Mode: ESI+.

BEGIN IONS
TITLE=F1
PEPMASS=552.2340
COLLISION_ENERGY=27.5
520.207 100 C28H30N3O7+ loss of CH4O
339.134 58 C19H19N2O4+
367.128 35 C20H19N2O5+
355.128 16 C19H19N2O5+
552.233 13 precursor
488.181 12 C27H26N3O6+ loss of C2H8O2
279.112 10 C17H15N2O2+
166.086 9 C9H12NO2+
265.097 9 C16H13N2O2+
327.133 9 C18H19N2O4+
138.091 9 C8H12NO+
335.102 9
237.102 8 C15H13N2O+
283.107 7 C16H15N2O3+
110.097 7 C7H12N+
249.102 6 C16H13N2O+
492.212 6 C27H30N3O6+ loss of C2H4O2
311.102 6 C17H15N2O4+
289.096 6
267.112 6 C16H15N2O2+
251.118 6 C16H15N2O+
253.097 6 C15H13N2O2+
294.100 5
326.126 5
354.121 5
120.081 5 C8H10N+
521.209 5
108.081 4 C7H10N+
293.128 4
96.081 4
239.117 4
263.118 4
279.076 4
295.107 4
136.076 4
120.045 4
END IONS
C29H34N3O8+; most likely C29H33N3O8 as [M+H]+. No structure assigned. Confidence 0.75.

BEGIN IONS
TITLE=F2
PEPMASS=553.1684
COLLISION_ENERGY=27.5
553.168 100 precursor
509.178 17 C26H30NaO9+ loss of CO2
147.044 5 C9H7O2+
163.039 4 C9H7O3+
289.054 3 C9H14NaO9+
133.101 2 C10H13+
81.071 1 C6H9+
391.210 1
95.086 1 C7H11+
305.136 1 C15H22NaO5+
107.086 1 C8H11+
85.029 1 C4H5O2+
119.049 1 C8H7O+
127.039 1 C6H7O3+
107.049 1 C7H7O+
119.086 1 C9H11+
148.047 1
81.034 1 C5H5O+
134.104 1
151.039 1 C8H7O3+
245.063 1 C8H14NaO7+
69.070 1
93.070 1
111.044 1
181.049 1
105.070 1
120.127 1
179.089 1
335.220 1
END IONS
Tentative composition C27H30NaO11+. Confidence 0.64.

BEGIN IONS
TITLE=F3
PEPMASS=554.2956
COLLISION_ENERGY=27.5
175.112 100 C12H15O+
157.101 100 C12H13+
105.070 82 C8H9+
159.117 69 C12H15+
131.086 59 C10H11+
91.055 50 C7H7+
142.078 49 C11H10+•
215.143 47 C15H19O+
119.086 46 C9H11+
145.101 46 C11H13+
133.101 42 C10H13+
117.070 39 C9H9+
187.148 39 C14H19+
147.117 35 C11H15+
129.070 27 C10H9+
93.070 24 C7H9+
233.154 24 C15H21O2+
197.132 23 C15H17+
81.071 20 C6H9+
83.050 17 C5H7O+
79.055 16 C6H7+
67.055 16 C5H7+
107.086 16 C8H11+
95.049 16 C6H7O+
95.086 14 C7H11+
155.086 14 C12H11+
173.096 12 C12H13O+
55.055 12 C4H7+
173.133 9 C13H17+
133.065 8 C9H9O+
109.065 7 C7H9O+
121.101 7 C9H13+
171.117 7 C13H15+
161.096 7 C11H13O+
143.086 6 C11H11+
169.101 6 C13H13+
END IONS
C28H44NO10+; most likely C28H40O10 as [M+NH4]+. No structure assigned. Confidence 0.88.
